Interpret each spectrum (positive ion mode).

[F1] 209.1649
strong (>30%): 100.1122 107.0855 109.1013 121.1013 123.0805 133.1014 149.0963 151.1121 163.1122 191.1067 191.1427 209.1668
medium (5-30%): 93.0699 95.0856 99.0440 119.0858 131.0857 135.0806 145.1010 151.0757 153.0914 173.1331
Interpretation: By mass alone: 163.1122 C11H15O+, 151.1121 C10H15O+, 149.0963 C10H13O+, 135.0806 C9H11O+, 133.1014 C10H13+, 123.0805 C8H11O+, 121.1013 C9H13+, 119.0858 C9H11+, 109.1013 C8H13+, 107.0855 C8H11+, 100.1122 C6H14N+, 95.0856 C7H11+, 93.0699 C7H9+. Ranked ion formulas (unconfirmed): C12H21N2O+ (76% of fragment height). Observed at 6.5 min.

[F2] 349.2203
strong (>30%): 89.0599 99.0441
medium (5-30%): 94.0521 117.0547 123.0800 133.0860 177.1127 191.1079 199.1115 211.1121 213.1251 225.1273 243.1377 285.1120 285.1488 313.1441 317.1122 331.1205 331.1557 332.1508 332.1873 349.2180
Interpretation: By mass alone: 133.0860 C6H13O3+, 117.0547 C5H9O3+, 99.0441 C5H7O2+, 89.0599 C4H9O2+. Often a marker: 133.0860 (polyethylene glycol unit), 89.0599 (polyethylene glycol unit); isomers are possible. Observed at 5.1 min.

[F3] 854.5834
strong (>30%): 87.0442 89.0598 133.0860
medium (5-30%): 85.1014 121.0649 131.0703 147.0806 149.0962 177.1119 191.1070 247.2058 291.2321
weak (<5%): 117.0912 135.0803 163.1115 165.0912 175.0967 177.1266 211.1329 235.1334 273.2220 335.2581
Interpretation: Tentatively CCCCCCCCCc1ccc(OCCOCCOCCOCCOCCOCCOCCOCCOCCOCCOCCOCCOCCOCCO)cc1 or a related isomer (C43H80O15, [M+NH4]+). (p = 0.52). Observed at 10.7 min.
Assigned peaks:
  291.2321 C19H31O2+
  247.2058 C17H27O+
  191.1070 C12H15O2+
  177.1119 C8H17O4+
  175.0967 C8H15O4+
  165.0912 C10H13O2+
  163.1115 C11H15O+
  149.0962 C10H13O+
  147.0806 C10H11O+
  135.0803 C9H11O+
  133.0860 C6H13O3+
  131.0703 C6H11O3+
  121.0649 C8H9O+
  89.0598 C4H9O2+
  87.0442 C4H7O2+
  85.1014 C6H13+
Chance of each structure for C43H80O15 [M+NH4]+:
  CCCCCCCCCc1ccc(OCCOCCOCCOCCOCCOCCOCCOCCOCCOCCOCCOCCOCCOCCO)cc1 (0.33)
  CCC(C)CCC(CC)c1ccc(OCCOCCOCCOCCOCCOCCOCCOCCOCCOCCOCCOCCOCCOCCO)cc1 (0.06)
  CCCCCCC(C)(C)c1ccc(OCCOCCOCCOCCOCCOCCOCCOCCOCCOCCOCCOCCOCCOCCO)cc1 (0.04)
  not listed (0.57)

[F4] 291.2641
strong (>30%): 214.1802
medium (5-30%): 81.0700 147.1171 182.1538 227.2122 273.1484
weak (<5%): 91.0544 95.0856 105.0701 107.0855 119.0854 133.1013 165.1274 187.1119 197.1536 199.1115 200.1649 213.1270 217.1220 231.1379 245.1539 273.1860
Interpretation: By mass alone: 81.0700 C6H9+. Ranked ion formulas (unconfirmed): C15H35N2O3+ (56% of fragment height). Observed at 7.8 min.

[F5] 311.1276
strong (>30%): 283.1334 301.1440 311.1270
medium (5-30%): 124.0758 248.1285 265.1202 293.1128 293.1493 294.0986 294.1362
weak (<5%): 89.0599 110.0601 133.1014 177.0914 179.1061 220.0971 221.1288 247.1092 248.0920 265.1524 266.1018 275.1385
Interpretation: Ion formula C19H19O4+; adduct and structure open. Observed at 3.0 min.

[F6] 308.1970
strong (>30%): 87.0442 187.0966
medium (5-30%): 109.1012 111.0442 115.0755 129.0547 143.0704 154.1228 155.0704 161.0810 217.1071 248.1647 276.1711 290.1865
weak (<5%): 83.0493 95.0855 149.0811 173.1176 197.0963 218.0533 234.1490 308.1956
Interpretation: C16H26N3O3+; most likely C16H25N3O3 as [M+H]+. No structure assigned. (p = 0.81). Observed at 6.8 min.
Assigned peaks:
  308.1956 C16H26N3O3+ precursor
  290.1865 C16H24N3O2+ (H2O lost)
  276.1711 C15H22N3O2+ (CH4O lost)
  248.1647 C15H22NO2+ (CH4N2O lost)
  155.0704 C8H11O3+ (C8H15N3 lost)
  154.1228 C9H16NO+ (C7H10N2O2 lost)
  143.0704 C7H11O3+ (C9H15N3 lost)
  129.0547 C6H9O3+ (C10H17N3 lost)
  115.0755 C6H11O2+ (C10H15N3O lost)
  111.0442 C6H7O2+ (C10H19N3O lost)
  109.1012 C8H13+ (C8H13N3O3 lost)
  87.0442 C4H7O2+
  83.0493 C5H7O+

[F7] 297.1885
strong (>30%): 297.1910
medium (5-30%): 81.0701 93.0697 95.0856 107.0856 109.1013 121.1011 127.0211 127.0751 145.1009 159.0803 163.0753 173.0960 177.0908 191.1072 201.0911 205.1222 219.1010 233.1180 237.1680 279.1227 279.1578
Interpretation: Losses from the precursor: C2H4O2 to 237.1680. Ranked ion formulas (unconfirmed): C17H29O2S+ (71% of fragment height). If C17H29O2S+: peaks explained: 237.1680 C15H25S+, 205.1222 C13H17O2+, 191.1072 C12H15O2+, 177.0908 C11H13O2+, 163.0753 C10H11O2+, 159.0803 C11H11O+, 145.1009 C11H13+, 127.0751 C7H11O2+, 127.0211 C6H7OS+, 121.1011 C9H13+, 109.1013 C8H13+, 107.0856 C8H11+, 95.0856 C7H11+, 93.0697 C7H9+, 81.0701 C6H9+. Observed at 5.2 min.

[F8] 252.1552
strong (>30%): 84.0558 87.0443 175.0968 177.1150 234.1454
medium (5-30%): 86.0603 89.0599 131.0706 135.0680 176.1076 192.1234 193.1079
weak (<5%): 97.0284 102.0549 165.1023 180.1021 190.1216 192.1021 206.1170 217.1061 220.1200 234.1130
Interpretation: Losses from the precursor: H2O to 234.1454. Ranked ion formulas (unconfirmed): C9H22N3O5+ (76% of fragment height). If right, neutral C9H21N3O5, [M+H]+. If C9H22N3O5+: main product ions: 234.1454 C9H20N3O4+, 193.1079 C8H17O5+, 192.1234 C8H18NO4+, 175.0968 C8H15O4+, 131.0706 C6H11O3+, 89.0599 C4H9O2+, 87.0443 C4H7O2+, 84.0558 C3H6N3+. Observed at 1.0 min.

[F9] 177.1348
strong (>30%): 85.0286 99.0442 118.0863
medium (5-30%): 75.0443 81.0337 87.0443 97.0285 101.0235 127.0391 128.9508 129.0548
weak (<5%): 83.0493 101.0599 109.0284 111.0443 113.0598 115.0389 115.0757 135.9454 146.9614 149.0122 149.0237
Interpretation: By mass alone: 118.0863 C5H12NO2+. Ranked ion formulas (unconfirmed): C6H17N4O2+ (50% of fragment height). Observed at 0.7 min.

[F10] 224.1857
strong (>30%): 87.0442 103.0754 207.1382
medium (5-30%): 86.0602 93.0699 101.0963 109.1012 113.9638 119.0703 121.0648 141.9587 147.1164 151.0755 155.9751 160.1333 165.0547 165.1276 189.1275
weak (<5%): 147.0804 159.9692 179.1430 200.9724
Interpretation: Tentative composition C10H26NO4+. (p = 0.70). Observed at 7.4 min.
Assigned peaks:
  160.1333 C8H18NO2+ (C2H8O2 lost)
  119.0703 C5H11O3+ (C5H15NO lost)
  109.1012 C8H13+ (C2H13NO4 lost)
  103.0754 C5H11O2+ (C5H15NO2 lost)
  101.0963 C6H13O+ (C4H13NO3 lost)
  93.0699 C7H9+ (C3H17NO4 lost)
  87.0442 C4H7O2+ (C6H19NO2 lost)
Chance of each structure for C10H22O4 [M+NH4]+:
  1-[2-(2,2-dimethoxyethoxy)ethoxy]butane, CCCCOCCOCC(OC)OC (0.18)
  not listed (0.82)

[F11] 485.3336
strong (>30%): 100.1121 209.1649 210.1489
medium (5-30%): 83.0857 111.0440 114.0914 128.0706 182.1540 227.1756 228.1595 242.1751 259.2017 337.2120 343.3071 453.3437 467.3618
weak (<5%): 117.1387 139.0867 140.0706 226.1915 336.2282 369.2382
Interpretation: C24H45N4O6+; most likely C24H44N4O6 as [M+H]+. No structure assigned. (p = 0.89). Observed at 4.5 min.
Assigned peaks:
  369.2382 C19H33N2O5+ (C5H12N2O lost)
  343.3071 C18H39N4O2+ (C6H6O4 lost)
  337.2120 C18H29N2O4+ (C6H16N2O2 lost)
  259.2017 C13H27N2O3+
  242.1751 C13H24NO3+
  228.1595 C12H22NO3+
  227.1756 C12H23N2O2+
  226.1915 C12H24N3O+
  210.1489 C12H20NO2+
  209.1649 C12H21N2O+
  182.1540 C11H20NO+
  128.0706 C6H10NO2+
  114.0914 C6H12NO+
  111.0440 C6H7O2+
  100.1121 C6H14N+
  83.0857 C6H11+

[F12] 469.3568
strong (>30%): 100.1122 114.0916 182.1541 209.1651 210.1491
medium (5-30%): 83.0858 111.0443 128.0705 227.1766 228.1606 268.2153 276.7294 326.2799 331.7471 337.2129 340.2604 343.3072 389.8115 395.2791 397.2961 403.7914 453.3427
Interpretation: By mass alone: 128.0705 C6H10NO2+, 114.0916 C6H12NO+, 111.0443 C6H7O2+, 100.1122 C6H14N+, 83.0858 C6H11+. Observed at 5.6 min.

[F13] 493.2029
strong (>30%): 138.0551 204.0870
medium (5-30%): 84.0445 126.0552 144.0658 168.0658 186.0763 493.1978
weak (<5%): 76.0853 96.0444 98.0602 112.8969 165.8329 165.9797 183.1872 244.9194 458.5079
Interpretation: Ion formula C20H33N2O12+; adduct and structure open. Likely class: Organooxygen compounds. A better scan would help confirm this. (p = 0.95). Observed at 2.6 min.
Assigned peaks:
  493.1978 C20H33N2O12+ precursor
  204.0870 C8H14NO5+
  186.0763 C8H12NO4+
  168.0658 C8H10NO3+
  144.0658 C6H10NO3+
  138.0551 C7H8NO2+
  126.0552 C6H8NO2+
  96.0444 C5H6NO+
  84.0445 C4H6NO+

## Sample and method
Source given for the study: environmental samples
Instrument: Q Exactive
Material: reef water dissolved organic matter
Setting: coral reef
Project: Moorea2021 Diel PearlJam Recharge
Repository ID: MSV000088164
